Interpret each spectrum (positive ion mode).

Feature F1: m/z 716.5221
+++ above 40% of base peak | 306.2780 [C20H36NO+]
++ 10-40% | 307.2790 577.5190 [C37H69O4+]
+ below 10% | 147.1111 164.0057 207.0966 209.0808 218.9135 282.2748 283.2873 308.2906 309.2835 310.8281 313.2768 314.7794 325.2233 338.1009 339.2860 341.2892 348.1428 360.2471 395.3539 412.8479 433.2429 570.6326 578.5334 592.5323 714.5749
Interpretation: [M+H]+ of C39H74NO8P; a weak lead is LNAPE 16:0/N-18:2, CCCCCC=CCC=CCCCCCCCC(=O)NCCOP(=O)(O)OCC(O)COC(=O)CCCCCCCCCCCCCCC or something close to it. Another ion of the same compound would help confirm this. RT = 13.2 min

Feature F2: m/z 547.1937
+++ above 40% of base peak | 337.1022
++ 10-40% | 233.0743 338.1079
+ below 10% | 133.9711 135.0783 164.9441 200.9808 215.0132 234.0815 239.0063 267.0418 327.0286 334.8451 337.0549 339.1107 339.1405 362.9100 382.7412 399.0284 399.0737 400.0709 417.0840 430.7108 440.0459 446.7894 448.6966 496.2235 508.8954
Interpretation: Formula candidates: C23H35N2O11S+ (74% of fragment height). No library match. RT = 13.7 min

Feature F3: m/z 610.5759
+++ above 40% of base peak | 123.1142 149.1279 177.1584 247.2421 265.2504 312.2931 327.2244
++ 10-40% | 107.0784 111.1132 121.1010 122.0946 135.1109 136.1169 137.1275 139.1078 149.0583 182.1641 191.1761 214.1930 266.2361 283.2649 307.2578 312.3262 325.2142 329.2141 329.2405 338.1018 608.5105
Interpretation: [M+NH4]+ of C38H72O4; a weak lead is 2-[(Z)-octadec-9-enoyl]oxyicosanoic acid, CCCCCCCCC=CCCCCCCCC(=O)OC(CCCCCCCCCCCCCCCCCC)C(=O)O or something close to it. RT = 13.0 min

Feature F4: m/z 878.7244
+++ above 40% of base peak | 309.2766 [C20H37O2+]
++ 10-40% | 255.2278 283.2592 310.2769 878.7348
+ below 10% | 141.0890 144.0958 175.1336 186.1225 201.1165 215.1775 226.9469 227.2295 240.1037 268.9614 279.1870 364.2491 [C21H34NO4+] 365.1364 [C22H21O5+] 366.1379 468.3703 539.4219 615.5160 621.4297 641.4369 679.4511 680.4529 874.0986 876.6815
Interpretation: Tentative composition C56H96NO6+. This scan alone may not settle the call. RT = 13.0 min

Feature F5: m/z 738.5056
+++ above 40% of base peak | 433.2321
++ 10-40% | 184.0684 306.2748 [C18H37NNaO+] 415.2250 [C21H36O6P+]
+ below 10% | 135.0004 140.8983 163.0762 194.1939 195.0014 [C3H9NaO6P+] 226.9482 271.0056 313.2745 337.1044 369.8145 404.2519 [C18H40NNaO5P+] 415.2757 433.3339 433.4081 434.1888 [C17H34NNaO8P+] 434.2301 [C20H37NO7P+] 435.2331 439.2216 [C21H37NaO6P+] 457.2445 594.6656 597.0185 602.5038 605.5338 637.6095
Interpretation: [M+Na]+ of C39H74NO8P; a weak lead is LNAPE 16:0/N-18:2, CCCCCC=CCC=CCCCCCCCC(=O)NCCOP(=O)(O)OCC(O)COC(=O)CCCCCCCCCCCCCCC or something close to it. This scan alone may not settle the call. RT = 13.2 min

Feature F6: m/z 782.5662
+++ above 40% of base peak | 184.0705
++ 10-40% | 146.9780 723.4890 [C39H73NaO8P+ (loss of C3H9N)]
+ below 10% | 98.9780 104.1017 117.0851 175.0796 186.0874 216.9182 226.9492 261.2034 309.2737 337.0987 435.1605 577.5224 597.4910 598.4673 598.4905 599.4643 599.4984 [C37H68NaO4+] 600.4980 688.6130 721.5026 722.4592 779.6566 780.4309 780.5547 782.5618 [C42H82NNaO8P+ (precursor)]
Interpretation: Tentative composition C42H82NNaO8P+. RT = 13.2 min

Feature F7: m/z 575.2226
+++ above 40% of base peak | 261.1098 [C13H18NaO4+] 337.1024 [C18H18NaO5+] 365.1348 [C20H22NaO5+]
++ 10-40% | 149.0538 167.9872 238.9974 338.1022 366.1338
+ below 10% | 105.0306 [C5H6NaO+] 164.9149 233.0895 247.0221 [C12H7O6+] 253.0185 254.0442 258.0742 263.0211 306.0685 319.7609 337.2379 365.6983 420.8831 422.1150 428.7922 470.1661 523.2731 534.1748 534.7177 573.1173
Interpretation: C31H36NaO9+; most likely C31H36O9 as [M+Na]+. No structure assigned. RT = 13.9 min

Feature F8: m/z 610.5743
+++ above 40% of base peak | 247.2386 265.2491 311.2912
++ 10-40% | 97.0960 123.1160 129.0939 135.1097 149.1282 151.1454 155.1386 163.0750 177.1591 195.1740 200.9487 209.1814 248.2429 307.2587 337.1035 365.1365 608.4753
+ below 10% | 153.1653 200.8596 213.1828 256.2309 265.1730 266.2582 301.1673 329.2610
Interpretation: C38H76NO4+; most likely C38H72O4 as [M+NH4]+. No structure assigned. Much of the strong signal is not assigned to this ion. RT = 13.1 min

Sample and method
Organism or sample type: Homo sapiens
Mass spectrometer: maXis
Study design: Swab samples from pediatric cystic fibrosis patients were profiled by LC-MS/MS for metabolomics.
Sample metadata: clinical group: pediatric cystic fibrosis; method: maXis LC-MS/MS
Title: Pediatric CF samples
Accession: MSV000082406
